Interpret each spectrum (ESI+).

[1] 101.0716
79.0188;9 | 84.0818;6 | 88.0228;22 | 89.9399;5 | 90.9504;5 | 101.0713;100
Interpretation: Tentative composition C4H9N2O+. This scan alone may not settle the call. Retention time: 8.2 min.

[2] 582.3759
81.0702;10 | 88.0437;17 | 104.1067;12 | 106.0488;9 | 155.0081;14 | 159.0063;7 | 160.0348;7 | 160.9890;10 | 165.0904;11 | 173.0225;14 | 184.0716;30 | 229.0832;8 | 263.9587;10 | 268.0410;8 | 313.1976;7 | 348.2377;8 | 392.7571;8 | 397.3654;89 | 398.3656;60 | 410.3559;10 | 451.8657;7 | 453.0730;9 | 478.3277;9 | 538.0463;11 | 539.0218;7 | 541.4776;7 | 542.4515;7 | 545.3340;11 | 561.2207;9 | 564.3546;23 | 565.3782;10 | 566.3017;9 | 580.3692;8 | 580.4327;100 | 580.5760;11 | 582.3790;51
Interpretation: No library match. No confident formula. Low-mass fragments fit 106.0488 C3H8NO3+, 104.1067 C5H14NO+, 81.0702 C6H9+. Retention time: 8.2 min.

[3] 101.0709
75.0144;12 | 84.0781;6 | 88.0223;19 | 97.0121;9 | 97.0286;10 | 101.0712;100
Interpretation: Tentative composition C4H9N2O+. Retention time: 8.2 min.

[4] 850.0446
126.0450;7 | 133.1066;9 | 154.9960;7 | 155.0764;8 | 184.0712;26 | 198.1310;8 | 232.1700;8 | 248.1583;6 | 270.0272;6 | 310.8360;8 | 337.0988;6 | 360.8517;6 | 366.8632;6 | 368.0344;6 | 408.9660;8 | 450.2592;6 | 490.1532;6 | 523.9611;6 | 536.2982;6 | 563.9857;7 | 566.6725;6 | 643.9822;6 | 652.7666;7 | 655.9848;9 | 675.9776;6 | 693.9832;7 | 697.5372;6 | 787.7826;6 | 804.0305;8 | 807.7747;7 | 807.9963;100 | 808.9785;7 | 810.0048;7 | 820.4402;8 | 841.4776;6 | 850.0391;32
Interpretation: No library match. No confident formula. Mass differences fit C3H6 to 807.9963. Retention time: 8.3 min.

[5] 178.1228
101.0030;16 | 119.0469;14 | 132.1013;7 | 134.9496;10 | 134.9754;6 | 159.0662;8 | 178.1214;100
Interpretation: Tentative composition C11H16NO+. This scan alone may not settle the call. Retention time: 8.4 min.

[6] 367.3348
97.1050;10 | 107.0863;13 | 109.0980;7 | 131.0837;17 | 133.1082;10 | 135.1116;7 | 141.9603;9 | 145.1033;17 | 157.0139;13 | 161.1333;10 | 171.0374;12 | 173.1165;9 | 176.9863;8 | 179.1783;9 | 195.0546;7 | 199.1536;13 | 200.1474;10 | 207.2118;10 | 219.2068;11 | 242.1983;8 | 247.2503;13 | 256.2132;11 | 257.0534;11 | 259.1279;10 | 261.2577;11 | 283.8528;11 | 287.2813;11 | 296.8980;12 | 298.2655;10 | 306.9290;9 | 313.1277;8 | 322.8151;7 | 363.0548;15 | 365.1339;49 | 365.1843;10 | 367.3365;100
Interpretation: Tentative composition C27H43+. This scan alone may not settle the call. Much of the strong signal is not assigned to this ion. Retention time: 8.3 min.

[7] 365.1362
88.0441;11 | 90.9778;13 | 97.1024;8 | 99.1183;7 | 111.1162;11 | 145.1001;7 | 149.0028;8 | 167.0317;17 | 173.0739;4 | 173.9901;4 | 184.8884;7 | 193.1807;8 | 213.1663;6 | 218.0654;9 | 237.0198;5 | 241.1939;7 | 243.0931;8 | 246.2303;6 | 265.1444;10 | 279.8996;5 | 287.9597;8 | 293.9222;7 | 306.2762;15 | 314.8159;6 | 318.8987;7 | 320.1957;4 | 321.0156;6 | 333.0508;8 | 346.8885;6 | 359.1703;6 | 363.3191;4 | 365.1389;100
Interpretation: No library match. No confident formula. Low-mass fragments fit 145.1001 C11H13+, 111.1162 C8H15+. Retention time: 8.3 min.

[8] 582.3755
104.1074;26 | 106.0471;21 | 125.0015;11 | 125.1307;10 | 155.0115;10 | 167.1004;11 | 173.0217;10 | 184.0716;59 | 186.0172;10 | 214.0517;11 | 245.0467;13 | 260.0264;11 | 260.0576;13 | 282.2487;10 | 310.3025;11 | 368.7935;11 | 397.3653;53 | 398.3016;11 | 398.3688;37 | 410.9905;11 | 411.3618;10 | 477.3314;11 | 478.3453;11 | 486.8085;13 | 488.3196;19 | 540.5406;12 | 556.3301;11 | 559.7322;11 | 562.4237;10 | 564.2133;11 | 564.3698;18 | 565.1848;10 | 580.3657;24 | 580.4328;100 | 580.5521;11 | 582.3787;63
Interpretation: Tentative composition C28H57NO9P+. Retention time: 8.2 min.

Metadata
Sample origin: Mus musculus
Acquired on: Bruker impact HD (Q-TOF)
Run details: time: embryonic day 15.5
Project: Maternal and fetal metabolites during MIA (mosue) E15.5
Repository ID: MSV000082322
